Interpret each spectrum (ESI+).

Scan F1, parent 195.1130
70.065 27 C4H8N+
81.034 5 C5H5O+
81.070 2 C6H9+
89.060 17
93.070 2 C7H9+
95.049 2 C6H7O+
95.085 2 C7H11+
98.060 8 C5H8NO+
107.049 2 C7H7O+
107.086 1 C8H11+
109.028 4 C6H5O2+
110.060 2 C6H8NO+
111.044 2 C6H7O2+
121.028 4 C7H5O2+
121.065 2 C8H9O+
125.060 3 C7H9O2+
133.086 4
135.044 3 C8H7O2+
136.076 2 C8H10NO+
137.060 3 C8H9O2+
138.066 21
149.060 4 C9H9O2+
149.096 2
149.107 10 C9H13N2+
150.091 2 C9H12NO+
151.075 2 C9H11O2+
153.055 4
154.049 2
155.034 2
163.073 11
165.088 25
167.070 3
177.054 4
177.089 2
178.086 5 C10H12NO2+
195.113 100 precursor
Annotation: C10H15N2O2+; most likely C10H14N2O2 as [M+H]+. No structure assigned. Elutes at 0.7 min.
Chance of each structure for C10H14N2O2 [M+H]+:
  O=C1C2CCCN2C(=O)C2CCCN12 (0.35)
  C=CCC1NC(=O)C2CCCN2C1=O (0.05)
  3,7-diazatricyclo[4.2.2.22,5]dodecane-4,8-dione, O=C1NC2CCC1C1CCC2C(=O)N1 (0.04)
  3,6-bis(prop-2-enyl)piperazine-2,5-dione, C=CCC1NC(=O)C(CC=C)NC1=O (0.04)
  other (0.52)

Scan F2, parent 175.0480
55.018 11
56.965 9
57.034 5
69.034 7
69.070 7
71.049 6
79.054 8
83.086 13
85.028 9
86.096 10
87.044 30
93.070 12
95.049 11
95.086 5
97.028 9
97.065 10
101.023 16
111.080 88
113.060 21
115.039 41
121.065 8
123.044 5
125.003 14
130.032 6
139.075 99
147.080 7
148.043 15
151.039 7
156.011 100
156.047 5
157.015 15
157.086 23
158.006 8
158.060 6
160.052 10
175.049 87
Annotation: Low-mass fragments fit 123.044 C7H7O2+, 115.039 C5H7O3+, 101.023 C4H5O3+, 97.028 C5H5O2+, 95.049 C6H7O+, 85.028 C4H5O2+, 79.054 C6H7+, 71.049 C4H7O+, 69.034 C4H5O+, 55.018 C3H3O+. Elutes at 0.8 min.

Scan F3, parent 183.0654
67.054 7 C5H7+
72.937 7
79.054 8 C6H7+
81.070 7 C6H9+
93.070 9 C7H9+
95.049 54 C6H7O+
95.086 13 C7H11+
99.044 6 C5H7O2+
109.101 5
113.964 43
119.086 11
123.044 100 C7H7O2+
123.080 14
125.060 8 C7H9O2+
127.087 9
131.974 26
136.112 10
137.060 6 C8H9O2+
137.096 13
139.075 6 C8H11O2+
139.087 5
140.047 20 C7H8O3+•
140.070 10
141.055 15 C7H9O3+
141.959 12
147.080 8
147.092 7
151.073 27
153.088 16
155.070 37 C8H11O3+
155.082 34
159.969 20
165.091 18
165.102 24
166.085 7
183.065 16 precursor
Annotation: Tentatively Syringaldehyde, COc1cc(C=O)cc(OC)c1O or a related isomer (C9H10O4, [M+H]+). Likely class: Phenols. Elutes at 0.8 min.

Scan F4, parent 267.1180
74.060 3
136.062 7 C5H6N5+
166.086 2
173.055 4
175.070 5
205.081 100 C6H10N6NaO+
206.084 4
235.058 3
237.107 25 C7H14N6NaO2+
267.118 10 precursor
Annotation: C8H16N6NaO3+; most likely C8H16N6O3 as [M+Na]+. No structure assigned. Elutes at 0.8 min.
Chance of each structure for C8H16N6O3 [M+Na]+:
  COCN(COC)c1nc(N)nc(NCO)n1 (0.47)
  COCNc1nc(NCO)nc(NCOC)n1 (0.10)
  COCNc1nc(N)nc(N(CO)COC)n1 (0.05)
  other (0.38)

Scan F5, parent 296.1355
86.096 11 C5H12N+
164.093 100 C7H10N5+
165.097 4
169.049 3
254.048 3
296.135 35 precursor
Annotation: Tentatively n6-ethyladenosine, CCNc1ncnc2c1ncn2C1OC(CO)C(O)C1O or a related isomer (C12H17N5O4, [M+H]+). Likely class: Purine nucleosides. Elutes at 0.8 min.
Chance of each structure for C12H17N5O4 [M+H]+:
  N6,N6-Dimethyladenosine, CN(C)c1ncnc2c1ncn2C1OC(CO)C(O)C1O (0.30)
  n6-ethyladenosine, CCNc1ncnc2c1ncn2C1OC(CO)C(O)C1O (0.03)
  other (0.67)

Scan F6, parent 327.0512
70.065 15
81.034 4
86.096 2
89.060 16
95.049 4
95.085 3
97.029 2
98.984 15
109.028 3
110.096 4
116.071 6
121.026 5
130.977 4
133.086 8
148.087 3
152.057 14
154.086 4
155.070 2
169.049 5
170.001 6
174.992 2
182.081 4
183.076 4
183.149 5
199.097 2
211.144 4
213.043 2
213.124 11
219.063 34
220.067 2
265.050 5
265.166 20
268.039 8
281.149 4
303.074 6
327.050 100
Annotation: Low-mass fragments fit 148.087 C8H10N3+, 133.086 C6H13O3+, 116.071 C5H10NO2+, 110.096 C7H12N+, 109.028 C6H5O2+, 97.029 C5H5O2+, 95.085 C7H11+, 95.049 C6H7O+, 89.060 C4H9O2+, 81.034 C5H5O+, 70.065 C4H8N+. Elutes at 0.8 min.

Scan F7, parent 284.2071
55.055 6 C4H7+
57.070 18 C4H9+
67.054 8 C5H7+
69.070 15 C5H9+
71.086 17 C5H11+
81.070 17 C6H9+
83.086 13 C6H11+
85.101 9 C6H13+
89.060 65 C4H9O2+
93.070 6 C7H9+
95.086 18 C7H11+
97.065 7 C6H9O+
97.101 14 C7H13+
107.085 9 C8H11+
109.101 9 C8H13+
121.101 10 C9H13+
123.080 9 C8H11O+
123.117 6 C9H15+
133.086 46 C6H13O3+
135.117 9 C10H15+
149.132 9 C11H17+
151.096 6 C6H15O4+
155.070 6 C8H11O3+
163.148 6
169.050 15
177.112 11
191.082 8
200.107 13
208.058 5
213.033 8
221.078 9
222.089 18
239.149 100 C10H23O6+
247.243 7
265.253 6
266.138 8
Annotation: C12H30NO6+; most likely C12H26O6 as [M+NH4]+. No structure assigned. A better scan would help confirm this. Elutes at 0.8 min.
Chance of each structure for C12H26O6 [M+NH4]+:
  3,6,9,12,15-Pentaoxaheptadecan-1-ol, CCOCCOCCOCCOCCOCCO (0.44)
  other (0.56)

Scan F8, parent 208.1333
55.018 15 C3H3O+
56.965 4
81.070 4 C6H9+
84.960 8
89.060 4
93.070 6 C7H9+
95.049 5 C6H7O+
95.086 11 C7H11+
107.086 5 C8H11+
109.065 4 C7H9O+
121.065 7 C8H9O+
121.101 5 C9H13+
123.080 5 C8H11O+
131.049 6 C9H7O+
135.081 4 C9H11O+
136.076 4 C8H10NO+
143.997 5
145.028 5
146.060 6 C9H8NO+
149.060 11 C9H9O2+
149.096 7 C10H13O+
151.075 3 C9H11O2+
162.055 9
163.075 6 C10H11O2+
163.111 4 C11H15O+
165.031 5
165.091 22 C10H13O2+
177.055 20
181.086 4
184.970 5
185.013 4
190.086 4
190.122 4
191.069 13
191.105 4
208.133 100 precursor
Annotation: Ion formula probably C12H18NO2+. Elutes at 0.8 min.

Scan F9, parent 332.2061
55.055 7 C4H7+
57.070 3
72.081 16
79.054 8 C6H7+
83.049 8 C5H7O+
86.096 33
91.054 3
95.049 17 C6H7O+
95.085 3
97.028 9 C5H5O2+
101.060 9 C5H9O2+
105.034 5 C7H5O+
113.060 8 C6H9O2+
116.071 3
121.028 6 C7H5O2+
136.062 48
137.060 8 C8H9O2+
139.039 18 C7H7O3+
149.060 100 C9H9O2+
150.063 5
151.074 3
153.088 6
155.070 7 C8H11O3+
165.089 6
169.049 10 C8H9O4+
179.070 3
181.084 6
185.165 14
187.108 11
199.096 5 C10H15O4+
199.180 6
213.160 9
215.103 6
227.106 3
233.113 7
269.117 9
Annotation: Ion formula probably C16H30NO6+. A better scan would help confirm this. Elutes at 0.8 min.

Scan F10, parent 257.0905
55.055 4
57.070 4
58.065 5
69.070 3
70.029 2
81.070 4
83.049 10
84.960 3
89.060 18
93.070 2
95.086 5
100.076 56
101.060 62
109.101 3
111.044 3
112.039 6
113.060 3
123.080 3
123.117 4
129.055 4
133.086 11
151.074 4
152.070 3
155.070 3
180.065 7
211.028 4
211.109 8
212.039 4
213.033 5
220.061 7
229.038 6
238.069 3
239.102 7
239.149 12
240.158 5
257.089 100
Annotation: Low-mass fragments fit 133.086 C6H13O3+, 129.055 C6H9O3+, 113.060 C6H9O2+, 112.039 C5H6NO2+, 111.044 C6H7O2+, 109.101 C8H13+, 101.060 C5H9O2+, 100.076 C5H10NO+, 95.086 C7H11+, 89.060 C4H9O2+, 83.049 C5H7O+, 81.070 C6H9+, 69.070 C5H9+, 58.065 C3H8N+, 57.070 C4H9+, 55.055 C4H7+. Elutes at 0.8 min.

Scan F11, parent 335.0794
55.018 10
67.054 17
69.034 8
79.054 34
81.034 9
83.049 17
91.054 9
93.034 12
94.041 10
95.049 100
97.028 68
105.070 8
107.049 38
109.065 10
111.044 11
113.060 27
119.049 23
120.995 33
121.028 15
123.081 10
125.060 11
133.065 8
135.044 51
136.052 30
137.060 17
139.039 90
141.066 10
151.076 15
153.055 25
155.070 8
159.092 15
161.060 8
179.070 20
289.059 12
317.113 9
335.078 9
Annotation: Formula candidates: C13H19O8S+ 0.88; C16H16ClN2O4+ 0.12. If right, neutral C13H18O8S, [M+H]+. If C13H19O8S+: peaks explained: 179.070 C10H11O3+, 161.060 C10H9O2+, 155.070 C8H11O3+, 153.055 C8H9O3+, 151.076 C9H11O2+, 139.039 C7H7O3+, 137.060 C8H9O2+, 135.044 C8H7O2+, 133.065 C9H9O+, 125.060 C7H9O2+, 123.081 C8H11O+, 121.028 C7H5O2+, 120.995 C3H5O3S+, 119.049 C8H7O+, 113.060 C6H9O2+, 111.044 C6H7O2+, 109.065 C7H9O+, 107.049 C7H7O+, 105.070 C8H9+, 97.028 C5H5O2+, 95.049 C6H7O+, 93.034 C6H5O+, 91.054 C7H7+, 83.049 C5H7O+, 81.034 C5H5O+, 79.054 C6H7+, 69.034 C4H5O+, 67.054 C5H7+, 55.018 C3H3O+. Elutes at 0.8 min.

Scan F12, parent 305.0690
62.990 6 CH3OS+
67.054 8 C5H7+
69.034 7 C4H5O+
79.054 22 C6H7+
81.070 3
83.049 8 C5H7O+
85.065 9 C5H9O+
91.054 4 C7H7+
93.033 5 C6H5O+
94.041 6
95.049 61 C6H7O+
95.086 4 C7H11+
97.028 41 C5H5O2+
105.070 4 C8H9+
107.049 21 C7H7O+
108.057 5
109.065 5 C7H9O+
111.044 5 C6H7O2+
113.060 100 C6H9O2+
114.063 8
119.049 12 C8H7O+
121.028 5 C7H5O2+
121.065 3
123.080 4
125.060 6 C7H9O2+
133.065 4 C9H9O+
135.044 21 C8H7O2+
136.052 18 C8H8O2+•
137.060 7 C8H9O2+
139.039 40 C7H7O3+
151.076 6 C9H11O2+
153.055 13 C8H9O3+
154.063 4
179.070 7 C10H11O3+
275.016 15
287.016 7
Annotation: C12H17O7S+; most likely C12H16O7S as [M+H]+. No structure assigned. Another ion of the same compound would help confirm this. Elutes at 0.9 min.

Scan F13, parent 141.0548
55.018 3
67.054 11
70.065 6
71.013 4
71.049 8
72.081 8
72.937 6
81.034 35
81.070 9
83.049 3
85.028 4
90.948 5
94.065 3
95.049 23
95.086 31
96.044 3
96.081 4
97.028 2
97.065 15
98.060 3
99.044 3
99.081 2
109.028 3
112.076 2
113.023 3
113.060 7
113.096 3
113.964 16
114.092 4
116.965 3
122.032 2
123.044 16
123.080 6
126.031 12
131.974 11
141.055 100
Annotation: Neutral losses: H2O to 123.044, CO2 to 97.065, CH2O2 to 95.049, C2H4O2 to 81.034. Low-mass fragments fit 123.044 C7H7O2+, 113.060 C6H9O2+, 113.023 C5H5O3+, 109.028 C6H5O2+, 99.044 C5H7O2+, 97.065 C6H9O+, 97.028 C5H5O2+, 96.044 C5H6NO+, 95.049 C6H7O+, 85.028 C4H5O2+, 83.049 C5H7O+, 81.070 C6H9+, 81.034 C5H5O+, 71.049 C4H7O+, 71.013 C3H3O2+, 67.054 C5H7+, 55.018 C3H3O+. Elutes at 0.9 min.

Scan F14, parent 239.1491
55.055 2
57.070 5 C4H9+
59.049 3
69.070 2
71.086 2
81.070 5 C6H9+
83.049 3
87.044 3
89.060 100 C4H9O2+
95.049 6 C6H7O+
95.086 5 C7H11+
97.029 2
100.076 5
105.034 4
107.070 4 C4H11O3+
109.029 4 C6H5O2+
109.101 3
123.044 3
133.065 3
133.086 42 C6H13O3+
137.023 5
151.097 3
161.060 5
163.075 7
177.113 4 C8H17O4+
179.070 8
193.050 3
195.123 6 C8H19O5+
196.041 10
198.112 5
204.114 3
216.054 2
221.046 2
221.079 7
221.118 2
239.147 10 precursor
Annotation: Tentatively pentaethylene glycol, OCCOCCOCCOCCOCCO or a related isomer (C10H22O6, [M+H]+). Elutes at 0.9 min.
Chance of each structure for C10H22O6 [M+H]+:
  pentaethylene glycol, OCCOCCOCCOCCOCCO (0.43)
  other (0.57)

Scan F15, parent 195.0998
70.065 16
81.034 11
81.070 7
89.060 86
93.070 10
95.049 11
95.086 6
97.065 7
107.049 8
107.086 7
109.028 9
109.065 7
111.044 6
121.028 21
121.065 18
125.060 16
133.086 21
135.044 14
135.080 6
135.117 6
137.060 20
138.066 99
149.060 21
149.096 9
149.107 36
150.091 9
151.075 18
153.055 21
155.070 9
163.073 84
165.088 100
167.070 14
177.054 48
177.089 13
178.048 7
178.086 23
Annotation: Neutral losses: H2O to 177.089, CH2O to 165.088, CH4O to 163.073. Low-mass fragments fit 155.070 C8H11O3+, 153.055 C8H9O3+, 150.091 C9H12NO+, 149.107 C9H13N2+, 149.096 C10H13O+, 138.066 C6H8N3O+, 137.060 C8H9O2+, 135.117 C10H15+, 135.080 C9H11O+, 133.086 C6H13O3+, 125.060 C7H9O2+, 121.065 C8H9O+, 111.044 C6H7O2+, 109.065 C7H9O+, 109.028 C6H5O2+, 107.086 C8H11+, 107.049 C7H7O+, 97.065 C6H9O+, 95.086 C7H11+, 95.049 C6H7O+, 93.070 C7H9+, 89.060 C4H9O2+, 81.070 C6H9+, 81.034 C5H5O+, 70.065 C4H8N+. Elutes at 0.9 min.

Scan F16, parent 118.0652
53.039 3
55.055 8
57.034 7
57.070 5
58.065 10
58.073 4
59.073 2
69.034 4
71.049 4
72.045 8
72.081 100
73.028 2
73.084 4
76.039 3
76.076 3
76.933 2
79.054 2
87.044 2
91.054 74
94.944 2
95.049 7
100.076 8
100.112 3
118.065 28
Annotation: Ion formula probably C8H8N+. Elutes at 0.9 min.

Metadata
MS platform: Q Exactive
Sample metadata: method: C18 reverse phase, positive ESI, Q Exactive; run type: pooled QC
Data set: Chemical and Genetic Fungal Diversity
Accession: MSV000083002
